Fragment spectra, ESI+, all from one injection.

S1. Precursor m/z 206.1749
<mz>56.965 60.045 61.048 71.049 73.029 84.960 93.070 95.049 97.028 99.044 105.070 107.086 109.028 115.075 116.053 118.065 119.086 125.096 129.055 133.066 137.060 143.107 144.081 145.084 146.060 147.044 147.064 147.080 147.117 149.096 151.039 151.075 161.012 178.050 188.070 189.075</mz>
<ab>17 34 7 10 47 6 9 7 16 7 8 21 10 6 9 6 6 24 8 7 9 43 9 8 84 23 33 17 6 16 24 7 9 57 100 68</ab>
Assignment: Ion formula probably C10H24NO3+. This scan alone may not settle the call. Much of the strong signal is not assigned to this ion. RT = 1.0 min

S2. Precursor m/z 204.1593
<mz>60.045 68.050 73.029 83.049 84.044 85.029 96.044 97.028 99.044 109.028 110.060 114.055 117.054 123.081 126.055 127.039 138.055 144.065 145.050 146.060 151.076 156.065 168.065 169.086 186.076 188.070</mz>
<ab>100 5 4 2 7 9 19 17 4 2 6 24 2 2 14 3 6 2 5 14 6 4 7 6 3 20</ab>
<ion>"C2H6NO+" "C4H6N+" "" "" "C4H6NO+" "C4H5O2+" "C5H6NO+" "C5H5O2+" "" "" "C6H8NO+ (loss of C4H14O2)" "" "" "" "" "" "" "" "" "" "" "" "" "" "" ""</ion>
Assignment: Ion formula probably C10H22NO3+. RT = 1.0 min.
Possible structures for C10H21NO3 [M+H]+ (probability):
- CCCCCC(C)NC(CO)C(=O)O (0.20)
- something else (0.80)

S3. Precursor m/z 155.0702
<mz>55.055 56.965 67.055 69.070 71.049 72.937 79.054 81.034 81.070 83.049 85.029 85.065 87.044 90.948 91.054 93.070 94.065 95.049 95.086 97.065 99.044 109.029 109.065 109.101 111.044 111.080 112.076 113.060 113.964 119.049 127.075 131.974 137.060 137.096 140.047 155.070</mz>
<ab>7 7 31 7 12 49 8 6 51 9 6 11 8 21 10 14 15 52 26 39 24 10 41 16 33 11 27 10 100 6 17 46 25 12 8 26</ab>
<ion>"C4H7+" "" "C5H7+ (loss of C3H4O3)" "C5H9+ (loss of C3H2O3)" "C4H7O+ (loss of C4H4O2)" "" "C6H7+ (loss of C2H4O3)" "C5H5O+ (loss of C3H6O2)" "C6H9+ (loss of C2H2O3)" "C5H7O+ (loss of C3H4O2)" "C4H5O2+ (loss of C4H6O)" "C5H9O+ (loss of C3H2O2)" "C4H7O2+ (loss of C4H4O)" "" "C7H7+ (loss of CH2O2 + H2O)" "C7H9+ (loss of CH2O3)" "" "C6H7O+ (loss of C2H4O2)" "" "C6H9O+ (loss of C2H2O2)" "C5H7O2+ (loss of C3H4O)" "C6H5O2+ (loss of C2H6O)" "C7H9O+ (loss of CH2O2)" "" "C6H7O2+ (loss of C2H4O)" "C7H11O+ (loss of CO2)" "" "C6H9O2+ (loss of C2H2O)" "" "C8H7O+ (loss of 2 H2O)" "C7H11O2+ (loss of CO)" "" "C8H9O2+ (loss of H2O)" "" "" "C8H11O3+ (precursor)"</ion>
Assignment: Ion formula C8H11O3+; adduct and structure open. Possibly formed in the source. RT = 1.0 min

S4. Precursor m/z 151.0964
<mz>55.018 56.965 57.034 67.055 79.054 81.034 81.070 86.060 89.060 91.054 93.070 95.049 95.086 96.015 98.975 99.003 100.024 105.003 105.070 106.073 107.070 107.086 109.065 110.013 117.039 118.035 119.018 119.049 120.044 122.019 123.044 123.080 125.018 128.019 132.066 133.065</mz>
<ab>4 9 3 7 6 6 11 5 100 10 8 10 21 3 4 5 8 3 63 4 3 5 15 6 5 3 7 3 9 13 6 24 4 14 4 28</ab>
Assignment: Tentatively Triethylene glycol, OCCOCCOCCO (C6H14O4, [M+H]+). Much of the strong signal is not assigned to this ion. RT = 1.0 min

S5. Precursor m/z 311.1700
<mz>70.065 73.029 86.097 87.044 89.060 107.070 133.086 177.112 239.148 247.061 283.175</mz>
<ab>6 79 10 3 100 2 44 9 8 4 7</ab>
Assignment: Low-mass fragments fit 133.086 C6H13O3+, 89.060 C4H9O2+, 86.097 C5H12N+, 73.029 C3H5O2+, 70.065 C4H8N+. Commonly read as 133.086 (polyethylene glycol unit), 89.060 (polyethylene glycol unit), though other structures fit. RT = 1.0 min

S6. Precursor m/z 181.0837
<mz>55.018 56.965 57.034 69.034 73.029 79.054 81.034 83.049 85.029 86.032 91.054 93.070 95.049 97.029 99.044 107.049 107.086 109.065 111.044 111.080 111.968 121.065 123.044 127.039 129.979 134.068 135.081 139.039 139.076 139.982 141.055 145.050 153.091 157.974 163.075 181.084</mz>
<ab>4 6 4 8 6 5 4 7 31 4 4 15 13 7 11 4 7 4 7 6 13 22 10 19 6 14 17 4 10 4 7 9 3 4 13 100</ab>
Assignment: Low-mass fragments fit 123.044 C7H7O2+, 111.080 C7H11O+, 109.065 C7H9O+, 99.044 C5H7O2+, 85.029 C4H5O2+, 83.049 C5H7O+, 73.029 C3H5O2+, 69.034 C4H5O+, 57.034 C3H5O+, 55.018 C3H3O+. RT = 1.0 min

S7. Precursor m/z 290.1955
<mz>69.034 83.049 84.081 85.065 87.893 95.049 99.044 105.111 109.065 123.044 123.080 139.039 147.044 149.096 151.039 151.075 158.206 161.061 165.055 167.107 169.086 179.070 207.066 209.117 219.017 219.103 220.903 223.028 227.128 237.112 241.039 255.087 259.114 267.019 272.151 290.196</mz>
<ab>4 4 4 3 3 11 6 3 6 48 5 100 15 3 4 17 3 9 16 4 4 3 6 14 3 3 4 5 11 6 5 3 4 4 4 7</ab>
<ion>"" "" "C5H10N+" "" "" "C6H7O+" "C5H7O2+" "" "C7H9O+" "C7H7O2+" "C8H11O+" "C7H7O3+" "C9H7O2+" "" "C8H7O3+" "C9H11O2+" "" "" "" "" "" "" "" "C12H17O3+ (loss of C2H11NO2)" "" "" "" "" "C12H19O4+ (loss of C2H9NO)" "" "" "" "" "" "" "C14H28NO5+ (precursor)"</ion>
Assignment: Ion formula probably C14H28NO5+. This scan alone may not settle the call. RT = 1.1 min

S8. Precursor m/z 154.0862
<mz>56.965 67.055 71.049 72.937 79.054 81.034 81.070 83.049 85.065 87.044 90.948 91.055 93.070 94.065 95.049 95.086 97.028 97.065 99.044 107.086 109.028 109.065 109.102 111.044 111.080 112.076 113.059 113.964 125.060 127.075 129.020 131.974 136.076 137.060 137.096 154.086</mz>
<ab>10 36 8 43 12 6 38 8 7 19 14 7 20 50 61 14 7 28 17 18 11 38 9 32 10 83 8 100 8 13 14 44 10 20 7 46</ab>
<ion>"" "C5H7+ (loss of C3H5NO2)" "C4H7O+ (loss of C4H5NO)" "" "C6H7+ (loss of C2H5NO2)" "C5H5O+ (loss of C3H7NO)" "C6H9+ (loss of C2H3NO2)" "C5H7O+ (loss of C3H5NO)" "C5H9O+ (loss of C3H3NO)" "C4H7O2+ (loss of C4H5N)" "" "C7H7+ (loss of CH5NO2)" "C7H9+ (loss of CH3NO2)" "C6H8N+ (loss of C2H4O2)" "C6H7O+ (loss of C2H5NO)" "C7H11+ (loss of CHNO2)" "C5H5O2+ (loss of C3H7N)" "C6H9O+ (loss of C2H3NO)" "C5H7O2+ (loss of C3H5N)" "" "C6H5O2+ (loss of C2H7N)" "C7H9O+ (loss of CH3NO)" "" "C6H7O2+ (loss of C2H5N)" "C7H11O+ (loss of HNCO)" "C6H10NO+ (loss of C2H2O)" "C6H9O2+ (loss of C2H3N)" "" "C7H9O2+ (loss of CH3N)" "C7H11O2+ (loss of HCN)" "" "" "C8H10NO+ (loss of H2O)" "C8H9O2+ (loss of NH3)" "" "C8H12NO2+ (precursor)"</ion>
Assignment: Ion formula probably C8H12NO2+. RT = 1.1 min

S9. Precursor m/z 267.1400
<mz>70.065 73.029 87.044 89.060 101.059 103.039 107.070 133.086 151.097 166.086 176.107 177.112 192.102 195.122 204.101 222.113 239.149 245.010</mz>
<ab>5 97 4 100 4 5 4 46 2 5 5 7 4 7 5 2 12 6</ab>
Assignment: Low-mass fragments fit 89.060 C4H9O2+, 73.029 C3H5O2+. Commonly read as 89.060 (polyethylene glycol unit), though other structures fit. RT = 1.1 min

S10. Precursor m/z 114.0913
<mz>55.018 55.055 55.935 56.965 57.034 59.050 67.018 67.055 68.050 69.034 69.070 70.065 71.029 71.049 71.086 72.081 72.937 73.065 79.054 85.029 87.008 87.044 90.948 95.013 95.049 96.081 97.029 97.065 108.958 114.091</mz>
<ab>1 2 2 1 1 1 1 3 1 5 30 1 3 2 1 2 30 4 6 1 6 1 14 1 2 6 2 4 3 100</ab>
<ion>"C3H3O+ (loss of C3H9N)" "C4H7+ (loss of C2H5NO)" "" "" "C3H5O+ (loss of C3H7N)" "" "" "C5H7+ (loss of CH5NO)" "" "C4H5O+ (loss of C2H7N)" "C5H9+ (loss of CH3NO)" "" "" "C4H7O+ (loss of C2H5N)" "" "C4H10N+ (loss of C2H2O)" "" "C4H9O+ (loss of C2H3N)" "C6H7+ (loss of H2O + NH3)" "" "" "" "" "" "" "C6H10N+ (loss of H2O)" "" "C6H9O+ (loss of NH3)" "" "C6H12NO+ (precursor)"</ion>
Assignment: Ion formula C6H12NO+; adduct and structure open. RT = 1.1 min

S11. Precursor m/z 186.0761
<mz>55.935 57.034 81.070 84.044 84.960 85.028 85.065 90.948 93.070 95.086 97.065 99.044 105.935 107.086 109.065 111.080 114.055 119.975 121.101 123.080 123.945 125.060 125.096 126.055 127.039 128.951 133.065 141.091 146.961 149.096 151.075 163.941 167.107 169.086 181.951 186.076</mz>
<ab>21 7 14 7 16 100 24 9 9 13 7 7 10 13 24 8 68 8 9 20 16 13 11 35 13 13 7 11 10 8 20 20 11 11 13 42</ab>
<ion>"" "C3H5O+" "C6H9+" "C4H6NO+" "" "C4H5O2+" "C5H9O+" "" "C7H9+ (loss of CH3NO4)" "C7H11+ (loss of CHNO4)" "C6H9O+ (loss of C2H3NO3)" "C5H7O2+ (loss of C3H5NO2)" "" "" "C7H9O+ (loss of CH3NO3)" "C7H11O+ (loss of CHNO3)" "C5H8NO2+ (loss of C3H4O2)" "" "" "" "" "C7H9O2+ (loss of CH3NO2)" "" "C6H8NO2+ (loss of C2H4O2)" "C6H7O3+ (loss of C2H5NO)" "" "" "" "" "" "" "" "" "" "" "C8H12NO4+ (precursor)"</ion>
Assignment: Ion formula probably C8H12NO4+. RT = 1.1 min

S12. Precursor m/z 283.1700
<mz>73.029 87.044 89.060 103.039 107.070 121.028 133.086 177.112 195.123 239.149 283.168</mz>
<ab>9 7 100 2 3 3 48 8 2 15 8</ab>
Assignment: Low-mass fragments fit 133.086 C6H13O3+, 89.060 C4H9O2+, 87.044 C4H7O2+, 73.029 C3H5O2+. Commonly read as 133.086 (polyethylene glycol unit), 89.060 (polyethylene glycol unit), though other structures fit. RT = 1.1 min

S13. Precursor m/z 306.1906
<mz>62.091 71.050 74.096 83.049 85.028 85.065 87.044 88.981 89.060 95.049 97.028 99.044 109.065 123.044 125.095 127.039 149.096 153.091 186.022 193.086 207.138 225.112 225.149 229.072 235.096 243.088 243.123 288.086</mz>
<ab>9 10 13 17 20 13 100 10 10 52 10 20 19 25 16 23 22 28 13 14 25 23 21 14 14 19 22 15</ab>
<ion>"" "C4H7O+" "C4H12N+" "C5H7O+" "C4H5O2+" "C5H9O+" "C4H7O2+" "" "C4H9O2+" "C6H7O+" "C5H5O2+" "C5H7O2+" "C7H9O+" "C7H7O2+" "C8H13O+" "C6H7O3+" "C10H13O+" "C9H13O2+" "" "C11H13O3+" "C13H19O2+ (loss of CH9NO4)" "C12H17O4+ (loss of C2H11NO2)" "C13H21O3+ (loss of CH7NO3)" "" "" "" "C12H19O5+ (loss of C2H9NO)" ""</ion>
Assignment: Ion formula probably C14H28NO6+. RT = 1.1 min

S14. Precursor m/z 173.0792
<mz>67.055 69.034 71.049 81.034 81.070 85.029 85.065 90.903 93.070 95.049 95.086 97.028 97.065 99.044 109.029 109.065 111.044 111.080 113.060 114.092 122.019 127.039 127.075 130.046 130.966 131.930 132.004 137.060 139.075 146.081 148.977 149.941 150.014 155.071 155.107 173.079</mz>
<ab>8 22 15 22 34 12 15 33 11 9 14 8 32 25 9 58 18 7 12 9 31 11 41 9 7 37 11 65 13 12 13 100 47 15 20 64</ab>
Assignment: Ion formula probably C6H14NaO4+. This scan alone may not settle the call. Much of the strong signal is not assigned to this ion. RT = 1.1 min

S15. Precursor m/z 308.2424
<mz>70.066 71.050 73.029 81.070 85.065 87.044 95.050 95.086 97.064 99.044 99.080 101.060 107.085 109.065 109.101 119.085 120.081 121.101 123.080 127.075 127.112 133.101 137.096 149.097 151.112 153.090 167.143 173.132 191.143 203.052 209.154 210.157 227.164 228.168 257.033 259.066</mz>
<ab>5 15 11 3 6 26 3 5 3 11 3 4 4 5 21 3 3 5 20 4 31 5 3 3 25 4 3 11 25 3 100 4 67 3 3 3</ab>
<ion>"" "C4H7O+" "C3H5O2+" "" "C5H9O+" "C4H7O2+" "" "C7H11+" "" "C5H7O2+" "" "C5H9O2+" "" "C7H9O+" "C8H13+" "" "" "C9H13+" "C8H11O+" "C7H11O2+" "C8H15O+" "C10H13+" "" "" "C10H15O+" "" "" "" "C13H19O+" "" "C13H21O2+ (loss of C2H13NO3)" "" "C13H23O3+ (loss of C2H11NO2)" "" "" ""</ion>
Assignment: Ion C15H34NO5+, likely [M+NH4]+ of C15H30O5; structure open. RT = 1.1 min

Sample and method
Source given for the study: environmental samples
MS platform: Q Exactive
Preparation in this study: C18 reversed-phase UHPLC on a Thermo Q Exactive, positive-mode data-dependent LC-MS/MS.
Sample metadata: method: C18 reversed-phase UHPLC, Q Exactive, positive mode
Data set: EMP 500 Metabolomics
